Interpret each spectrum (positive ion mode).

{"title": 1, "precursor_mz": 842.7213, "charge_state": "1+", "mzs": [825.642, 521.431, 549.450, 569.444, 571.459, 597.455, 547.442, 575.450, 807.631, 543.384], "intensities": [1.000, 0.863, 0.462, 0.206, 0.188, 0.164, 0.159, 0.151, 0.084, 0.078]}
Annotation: Ion formula probably C53H96NO6+. Some main peaks are unassigned, so the spectrum may be mixed. Retention 26.4 min.

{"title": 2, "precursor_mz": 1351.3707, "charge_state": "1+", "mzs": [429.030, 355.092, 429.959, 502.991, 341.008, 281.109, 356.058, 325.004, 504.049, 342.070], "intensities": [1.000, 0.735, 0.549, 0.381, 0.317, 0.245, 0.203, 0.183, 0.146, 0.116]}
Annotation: Reads as siloxane background ion. A better scan would help confirm this. (p = 0.93). Retention 26.5 min.

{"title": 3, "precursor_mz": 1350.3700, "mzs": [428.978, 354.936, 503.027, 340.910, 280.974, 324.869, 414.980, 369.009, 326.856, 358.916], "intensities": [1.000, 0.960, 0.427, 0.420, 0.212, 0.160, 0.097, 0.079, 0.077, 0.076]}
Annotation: Reads as siloxane background ion. A better scan would help confirm this. (p = 0.93). Retention 26.5 min.

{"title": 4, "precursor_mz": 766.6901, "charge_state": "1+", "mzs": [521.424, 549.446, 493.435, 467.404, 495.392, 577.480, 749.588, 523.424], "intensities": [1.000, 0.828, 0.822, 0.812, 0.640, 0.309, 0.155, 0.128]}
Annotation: Ion formula probably C47H92NO6+. A better scan would help confirm this. Some main peaks are unassigned, so the spectrum may be mixed. Retention 26.5 min.

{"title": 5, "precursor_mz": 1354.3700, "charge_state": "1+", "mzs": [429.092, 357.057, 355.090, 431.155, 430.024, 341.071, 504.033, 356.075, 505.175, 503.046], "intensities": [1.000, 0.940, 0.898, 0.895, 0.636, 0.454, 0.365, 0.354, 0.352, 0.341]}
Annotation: Reads as siloxane background ion. A better scan would help confirm this. (p = 0.93). Retention 26.5 min.

{"title": 6, "precursor_mz": 792.7050, "charge_state": "1+", "mzs": [521.477, 493.450, 547.496, 549.491, 575.513, 519.499, 775.681, 603.545], "intensities": [1.000, 0.648, 0.444, 0.308, 0.254, 0.232, 0.198, 0.099], "ann": ["", "", "C35H65NO3+•", "", "", "", "C49H91O6+", ""]}
Annotation: Composition C49H94NO6+; not identified further. A better scan would help confirm this. (p = 0.91). Retention 26.5 min.

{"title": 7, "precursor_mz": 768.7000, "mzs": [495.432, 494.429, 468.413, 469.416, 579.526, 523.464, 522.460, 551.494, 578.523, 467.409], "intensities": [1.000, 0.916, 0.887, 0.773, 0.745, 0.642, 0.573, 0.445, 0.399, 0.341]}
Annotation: Ion formula probably C47H92NO6+. What was isolated is the M+2 isotope of that ion. Retention 26.5 min.

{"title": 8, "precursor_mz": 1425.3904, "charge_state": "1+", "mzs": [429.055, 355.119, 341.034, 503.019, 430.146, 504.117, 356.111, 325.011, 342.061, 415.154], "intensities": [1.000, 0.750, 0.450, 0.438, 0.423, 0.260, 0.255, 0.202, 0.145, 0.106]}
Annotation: Reads as siloxane background ion. A better scan would help confirm this. (p = 0.93). Retention 26.6 min.

{"title": 9, "precursor_mz": 894.7515, "charge_state": "1+", "mzs": [877.662, 575.480, 573.492, 601.490, 597.474, 595.470, 623.482, 621.475, 599.582, 859.683], "intensities": [1.000, 0.766, 0.740, 0.509, 0.471, 0.442, 0.217, 0.136, 0.093, 0.088], "ann": ["", "C40H63O2+", "C40H63NO+•", "", "C38H63NO4+•", "C39H63O4+", "", "C40H63NO4+•", "", ""]}
Annotation: Ion formula probably C57H100NO6+. (p = 0.86). Retention 26.6 min.

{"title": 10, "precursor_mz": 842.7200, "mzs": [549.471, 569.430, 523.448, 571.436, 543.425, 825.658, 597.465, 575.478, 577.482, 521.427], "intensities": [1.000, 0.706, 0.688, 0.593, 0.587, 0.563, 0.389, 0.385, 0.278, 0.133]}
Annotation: Ion formula probably C53H96NO6+. Retention 26.6 min.

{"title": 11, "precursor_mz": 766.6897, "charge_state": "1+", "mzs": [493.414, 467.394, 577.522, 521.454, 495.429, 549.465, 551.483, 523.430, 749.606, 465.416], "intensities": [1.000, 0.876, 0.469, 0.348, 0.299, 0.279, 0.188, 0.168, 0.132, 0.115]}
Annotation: Composition C47H92NO6+; not identified further. Retention 26.6 min.

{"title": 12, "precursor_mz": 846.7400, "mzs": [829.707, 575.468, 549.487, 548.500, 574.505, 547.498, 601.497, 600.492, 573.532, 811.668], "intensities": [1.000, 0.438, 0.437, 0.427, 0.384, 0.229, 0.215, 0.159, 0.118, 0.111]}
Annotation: Ion formula probably C53H98NO6+. What was isolated is the M+2 isotope of that ion. Retention 26.6 min.

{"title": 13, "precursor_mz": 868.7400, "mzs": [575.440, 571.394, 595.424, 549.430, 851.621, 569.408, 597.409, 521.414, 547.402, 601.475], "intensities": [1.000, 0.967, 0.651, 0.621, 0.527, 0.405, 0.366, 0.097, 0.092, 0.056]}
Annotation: Ion formula probably C55H98NO6+. A better scan would help confirm this. Some main peaks are unassigned, so the spectrum may be mixed. Retention 26.7 min.

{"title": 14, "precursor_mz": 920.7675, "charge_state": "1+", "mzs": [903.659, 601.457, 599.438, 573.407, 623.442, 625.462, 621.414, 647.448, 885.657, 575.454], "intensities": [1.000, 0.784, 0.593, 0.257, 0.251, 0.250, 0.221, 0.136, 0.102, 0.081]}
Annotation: Ion formula probably C59H102NO6+. Some main peaks are unassigned, so the spectrum may be mixed. Retention 26.7 min.

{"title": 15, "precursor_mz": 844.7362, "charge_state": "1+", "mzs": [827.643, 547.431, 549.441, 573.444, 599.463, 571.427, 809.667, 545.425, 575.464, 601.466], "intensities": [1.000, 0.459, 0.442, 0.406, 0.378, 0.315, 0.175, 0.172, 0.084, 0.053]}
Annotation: Ion formula probably C53H98NO6+. Some main peaks are unassigned, so the spectrum may be mixed. Retention 26.7 min.

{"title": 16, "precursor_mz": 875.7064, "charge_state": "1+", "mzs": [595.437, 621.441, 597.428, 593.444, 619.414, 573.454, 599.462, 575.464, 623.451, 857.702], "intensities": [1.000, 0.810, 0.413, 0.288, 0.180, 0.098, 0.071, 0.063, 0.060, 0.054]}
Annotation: Composition C55H96NaO6+; not identified further. A better scan would help confirm this. Retention 26.7 min.

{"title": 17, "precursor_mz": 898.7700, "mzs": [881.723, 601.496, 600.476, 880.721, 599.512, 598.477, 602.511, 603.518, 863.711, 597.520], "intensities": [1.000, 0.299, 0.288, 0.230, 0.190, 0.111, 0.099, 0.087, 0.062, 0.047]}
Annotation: Ion formula probably C57H102NO6+. What was isolated is the M+2 isotope of that ion. Retention 26.8 min.

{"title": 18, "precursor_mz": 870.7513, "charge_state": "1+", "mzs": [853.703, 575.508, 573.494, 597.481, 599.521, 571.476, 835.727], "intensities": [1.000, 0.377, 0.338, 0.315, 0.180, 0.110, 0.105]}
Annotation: Composition C55H100NO6+; not identified further. Some main peaks are unassigned, so the spectrum may be mixed. Retention 26.8 min.

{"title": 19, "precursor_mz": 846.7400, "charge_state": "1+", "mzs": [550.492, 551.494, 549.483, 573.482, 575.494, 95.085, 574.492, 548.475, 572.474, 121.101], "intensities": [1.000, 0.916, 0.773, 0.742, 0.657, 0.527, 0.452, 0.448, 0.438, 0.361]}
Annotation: Ion formula probably C53H98NO6+. What was isolated is the M+2 isotope of that ion. Retention 26.8 min.

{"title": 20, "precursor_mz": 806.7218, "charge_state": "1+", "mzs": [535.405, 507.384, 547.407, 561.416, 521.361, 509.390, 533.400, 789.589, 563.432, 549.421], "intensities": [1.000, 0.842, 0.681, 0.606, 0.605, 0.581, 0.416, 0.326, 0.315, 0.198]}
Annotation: Composition C50H96NO6+; not identified further. A better scan would help confirm this. Some main peaks are unassigned, so the spectrum may be mixed. Retention 26.8 min.

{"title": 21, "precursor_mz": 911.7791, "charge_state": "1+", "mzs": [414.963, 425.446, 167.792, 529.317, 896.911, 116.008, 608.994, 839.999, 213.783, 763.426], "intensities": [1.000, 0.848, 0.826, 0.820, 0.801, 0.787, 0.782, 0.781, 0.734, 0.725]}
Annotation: Composition C57H103N2O6+; not identified further. Another ion of the same compound would help confirm this. Retention 26.8 min.

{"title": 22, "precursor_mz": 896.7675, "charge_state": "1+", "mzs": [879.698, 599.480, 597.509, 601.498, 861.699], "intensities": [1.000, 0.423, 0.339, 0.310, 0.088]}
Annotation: Ion formula probably C57H102NO6+. Some main peaks are unassigned, so the spectrum may be mixed. Retention 26.8 min.

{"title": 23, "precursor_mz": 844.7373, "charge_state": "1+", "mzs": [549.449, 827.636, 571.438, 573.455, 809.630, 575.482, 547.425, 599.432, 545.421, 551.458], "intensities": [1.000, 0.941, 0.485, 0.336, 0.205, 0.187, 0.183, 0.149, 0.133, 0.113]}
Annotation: Composition C53H98NO6+; not identified further. A better scan would help confirm this. Some main peaks are unassigned, so the spectrum may be mixed. Retention 26.9 min.

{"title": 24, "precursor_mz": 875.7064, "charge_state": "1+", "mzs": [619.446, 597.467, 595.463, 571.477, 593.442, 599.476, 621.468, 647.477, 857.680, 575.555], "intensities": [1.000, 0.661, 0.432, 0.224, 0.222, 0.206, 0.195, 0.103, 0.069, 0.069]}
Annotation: Composition C55H96NaO6+; not identified further. A better scan would help confirm this. Some main peaks are unassigned, so the spectrum may be mixed. Retention 26.9 min.

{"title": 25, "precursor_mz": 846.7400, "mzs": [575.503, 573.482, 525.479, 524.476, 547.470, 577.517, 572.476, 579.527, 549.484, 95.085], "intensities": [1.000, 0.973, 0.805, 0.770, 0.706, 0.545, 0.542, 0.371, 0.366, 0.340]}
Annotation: Composition C53H98NO6+; not identified further. What was isolated is the M+2 isotope of that ion. Retention 27.0 min.

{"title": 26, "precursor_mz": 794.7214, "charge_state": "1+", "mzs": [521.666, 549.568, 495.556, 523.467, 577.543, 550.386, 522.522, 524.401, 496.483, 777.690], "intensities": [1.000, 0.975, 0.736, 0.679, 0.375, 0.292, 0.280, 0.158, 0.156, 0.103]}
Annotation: Ion formula probably C49H96NO6+. Retention 27.0 min.

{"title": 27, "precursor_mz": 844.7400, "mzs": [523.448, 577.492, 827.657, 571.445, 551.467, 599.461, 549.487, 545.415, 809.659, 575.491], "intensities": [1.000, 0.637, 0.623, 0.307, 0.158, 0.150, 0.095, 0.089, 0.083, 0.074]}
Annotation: Ion formula probably C53H98NO6+. A better scan would help confirm this. Some main peaks are unassigned, so the spectrum may be mixed. Retention 27.0 min.

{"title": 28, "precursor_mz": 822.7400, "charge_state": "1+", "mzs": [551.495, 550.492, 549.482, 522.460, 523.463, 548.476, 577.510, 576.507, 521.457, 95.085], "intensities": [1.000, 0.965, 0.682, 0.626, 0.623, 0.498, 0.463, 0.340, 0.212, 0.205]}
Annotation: Ion formula probably C51H98NO6+. What was isolated is the M+2 isotope of that ion. Retention 27.0 min.

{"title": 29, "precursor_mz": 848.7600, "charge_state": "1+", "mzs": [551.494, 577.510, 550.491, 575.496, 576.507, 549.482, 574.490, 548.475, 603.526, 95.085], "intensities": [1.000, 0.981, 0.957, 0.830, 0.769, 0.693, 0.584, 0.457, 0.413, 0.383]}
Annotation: Composition C53H100NO6+; not identified further. What was isolated is the M+2 isotope of that ion. Retention 27.1 min.

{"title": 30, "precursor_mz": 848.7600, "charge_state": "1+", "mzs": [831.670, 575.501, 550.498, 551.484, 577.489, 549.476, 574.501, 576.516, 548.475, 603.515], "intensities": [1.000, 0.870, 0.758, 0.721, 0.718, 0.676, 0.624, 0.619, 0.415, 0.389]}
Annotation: Composition C53H100NO6+; not identified further. What was isolated is the M+2 isotope of that ion. Retention 27.1 min.

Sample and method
Source: Homo sapiens
Instrument: LTQ Velos ETD
This injection: clinical group: undiagnosed disease network participant (proband or relative); method: LC-MS/MS lipidomics positive mode; material: blood plasma
Title: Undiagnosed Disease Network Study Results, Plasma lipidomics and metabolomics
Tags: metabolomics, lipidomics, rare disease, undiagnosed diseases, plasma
